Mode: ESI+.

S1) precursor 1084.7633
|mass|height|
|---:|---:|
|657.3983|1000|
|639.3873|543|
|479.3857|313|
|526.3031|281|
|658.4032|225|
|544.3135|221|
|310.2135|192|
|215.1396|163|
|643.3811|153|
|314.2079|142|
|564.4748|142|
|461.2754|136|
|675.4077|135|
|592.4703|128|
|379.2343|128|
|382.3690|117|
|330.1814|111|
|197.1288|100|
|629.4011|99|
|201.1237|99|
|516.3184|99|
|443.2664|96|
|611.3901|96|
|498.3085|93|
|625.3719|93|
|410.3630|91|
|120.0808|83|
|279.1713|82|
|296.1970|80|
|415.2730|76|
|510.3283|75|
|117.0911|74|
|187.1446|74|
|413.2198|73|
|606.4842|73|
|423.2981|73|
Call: Low-mass fragments fit 120.0808 C8H10N+, 117.0911 C6H13O2+. Elutes at 9.1 min.

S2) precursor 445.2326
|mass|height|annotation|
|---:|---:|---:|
|445.2333|1000|precursor|
|134.9820|379|CH5NaO4P+|
|311.2585|271|C19H35O3+ (loss of CH4NaO4P)|
|351.2515|77|C19H36NaO4+ (loss of CH3O3P)|
|123.0806|63|C8H11O+|
|209.0190|60|C4H11NaO6P+|
|427.2229|49|C20H37NaO6P+ (loss of H2O)|
|413.2069|46|C19H35NaO6P+ (loss of CH4O)|
|312.2623|43||
|113.0598|35|C6H9O2+|
|109.1014|31|C8H13+|
|123.1169|30|C9H15+|
|121.1013|24|C9H13+|
|333.2403|24|C19H34NaO3+ (loss of CH5O4P)|
|169.0866|21|C9H13O3+|
|137.0963|20|C9H13O+|
|101.0599|20|C5H9O2+|
|139.0756|19|C8H11O2+|
|115.0756|19|C6H11O2+|
|109.0650|19|C7H9O+|
|153.0911|18|C9H13O2+|
|125.0598|18|C7H9O2+|
|135.1169|15|C10H15+|
|111.0807|15|C7H11O+|
|428.2274|14||
|127.0753|14||
|107.0855|14||
|123.0418|14||
|124.0839|13||
|147.1171|13||
|183.1015|13||
|176.9921|12||
|199.0737|11||
|209.0791|11||
|255.1205|11||
|283.1170|11||
Call: C20H39NaO7P+; most likely C20H39O7P as [M+Na]+. No structure assigned. Likely class: Glycerophospholipids. (p = 0.89). Elutes at 7.6 min.
Candidates for C20H39O7P [M+Na]+, with the chance of each: 21% CCCCCCC=CCCCCCCCC(=O)OCC(O)COP(=O)(O)OC (in silico); 79% none of these

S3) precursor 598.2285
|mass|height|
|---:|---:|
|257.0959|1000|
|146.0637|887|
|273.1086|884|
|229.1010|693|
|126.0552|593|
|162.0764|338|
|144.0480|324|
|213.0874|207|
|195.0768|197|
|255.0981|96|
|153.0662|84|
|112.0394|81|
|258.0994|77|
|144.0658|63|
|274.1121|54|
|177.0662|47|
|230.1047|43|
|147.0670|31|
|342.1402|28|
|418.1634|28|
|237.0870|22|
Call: Low-mass fragments fit 144.0658 C6H10NO3+, 126.0552 C6H8NO2+, 112.0394 C5H6NO2+. Elutes at 0.6 min.

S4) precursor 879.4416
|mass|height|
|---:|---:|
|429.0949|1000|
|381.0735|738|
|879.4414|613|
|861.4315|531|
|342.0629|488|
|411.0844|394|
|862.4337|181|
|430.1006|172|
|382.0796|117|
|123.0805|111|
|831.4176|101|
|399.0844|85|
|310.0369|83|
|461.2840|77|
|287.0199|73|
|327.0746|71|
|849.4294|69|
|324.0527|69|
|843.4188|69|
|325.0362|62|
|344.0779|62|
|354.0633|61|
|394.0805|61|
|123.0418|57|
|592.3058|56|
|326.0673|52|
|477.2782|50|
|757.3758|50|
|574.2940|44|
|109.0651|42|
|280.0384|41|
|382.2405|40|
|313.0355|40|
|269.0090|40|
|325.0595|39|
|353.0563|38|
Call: Losses from the precursor: H2O to 861.4315. Low-mass fragments fit 123.0805 C8H11O+. Elutes at 7.7 min.

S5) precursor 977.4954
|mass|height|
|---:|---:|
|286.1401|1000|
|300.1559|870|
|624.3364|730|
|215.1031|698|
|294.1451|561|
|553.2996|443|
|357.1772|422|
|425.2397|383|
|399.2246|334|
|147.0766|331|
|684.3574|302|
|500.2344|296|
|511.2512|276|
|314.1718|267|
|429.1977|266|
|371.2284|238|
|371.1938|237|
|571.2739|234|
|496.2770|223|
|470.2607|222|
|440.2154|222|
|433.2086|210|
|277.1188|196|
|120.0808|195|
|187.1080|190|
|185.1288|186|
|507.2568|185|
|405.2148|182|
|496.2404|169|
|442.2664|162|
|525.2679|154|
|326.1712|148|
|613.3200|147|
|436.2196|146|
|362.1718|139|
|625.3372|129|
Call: Low-mass fragments fit 147.0766 C5H11N2O3+, 120.0808 C8H10N+. Possible markers: 120.0808 (phenylalanine immonium). Elutes at 3.7 min.

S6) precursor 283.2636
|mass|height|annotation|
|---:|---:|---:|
|123.0806|1000|C8H11O+ (loss of C10H24O)|
|109.1014|368|C8H13+ (loss of C10H22O2)|
|135.1171|347|C10H15+ (loss of C8H20O2)|
|149.1327|309|C11H17+ (loss of C7H18O2)|
|121.1017|296|C9H13+ (loss of C9H22O2)|
|169.0862|293||
|247.2428|290|C18H31+ (loss of 2 H2O)|
|107.0857|262|C8H11+ (loss of C10H24O2)|
|123.1170|256|C9H15+ (loss of C9H20O2)|
|115.0756|240|C6H11O2+ (loss of C12H24)|
|109.0649|233|C7H9O+ (loss of C11H26O)|
|137.0963|216|C9H13O+ (loss of C9H22O)|
|163.1482|215||
|111.0805|209|C7H11O+ (loss of C11H24O)|
|139.1120|196|C9H15O+ (loss of C9H20O)|
|113.0598|191|C6H9O2+ (loss of C12H26)|
|201.9760|181||
|125.0961|175|C8H13O+ (loss of C10H22O)|
|111.1169|169|C8H15+ (loss of C10H20O2)|
|139.0755|158||
|125.0598|158||
|265.2525|151|C18H33O+ (loss of H2O)|
|242.2479|148||
|179.1067|146||
|111.0441|141||
|205.1950|139|C15H25+ (loss of C3H10O2)|
|243.1360|137||
|177.1276|129||
|167.1434|129|C11H19O+ (loss of C7H16O)|
|159.1168|124||
|247.1696|123||
|219.1743|122||
|153.1277|117|C10H17O+ (loss of C8H18O)|
|149.0963|112||
|191.1796|104||
|137.1327|102|C10H17+ (loss of C8H18O2)|
Call: C18H35O2+; most likely C18H34O2 as [M+H]+. No structure assigned. (p = 0.96). Elutes at 7.8 min.

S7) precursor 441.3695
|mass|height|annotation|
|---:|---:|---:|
|145.0974|1000|C6H13N2O2+|
|100.0759|243|C5H10NO+|
|171.0767|167|C7H11N2O3+|
|423.3589|127|C25H47N2O3+ (loss of H2O)|
|123.0418|110||
|137.0575|49||
|401.3028|44||
|311.1474|40||
|251.1258|34||
|237.1100|32||
|128.0709|30||
|424.3622|27||
|193.0841|26||
|181.0840|25||
|146.1009|22||
|179.0683|22||
|109.1014|21||
Call: C25H49N2O4+; most likely C25H48N2O4 as [M+H]+. No structure assigned. Likely class: Carboxylic acids and derivatives. (p = 0.89). Elutes at 8.2 min.
Candidates for C25H48N2O4 [M+H]+, with the chance of each: 15% CCCCCCCCCCCCCCCC(O)C(C)C(=O)NC1CCCCN(O)C1=O (in silico); 85% none of these

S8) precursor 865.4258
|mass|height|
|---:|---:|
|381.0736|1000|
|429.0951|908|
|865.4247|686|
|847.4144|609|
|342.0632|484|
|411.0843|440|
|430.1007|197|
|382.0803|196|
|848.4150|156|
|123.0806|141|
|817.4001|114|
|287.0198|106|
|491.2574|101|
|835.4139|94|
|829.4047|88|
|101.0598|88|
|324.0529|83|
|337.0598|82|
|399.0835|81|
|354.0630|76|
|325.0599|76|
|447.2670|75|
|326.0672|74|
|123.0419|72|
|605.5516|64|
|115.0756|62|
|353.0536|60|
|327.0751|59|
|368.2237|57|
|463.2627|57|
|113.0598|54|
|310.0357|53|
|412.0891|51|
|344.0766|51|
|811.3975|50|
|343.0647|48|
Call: Losses from the precursor: H2O to 847.4144. Low-mass fragments fit 123.0806 C8H11O+, 115.0756 C6H11O2+, 113.0598 C6H9O2+, 101.0598 C5H9O2+. Elutes at 7.6 min.

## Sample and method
Species: Streptomyces sp.
Mass spectrometer: Q Exactive
Medium: ISP-2 agar
Method: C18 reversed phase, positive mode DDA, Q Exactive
Extract: methanol
Time: 14 days
Material: culture extract
Project: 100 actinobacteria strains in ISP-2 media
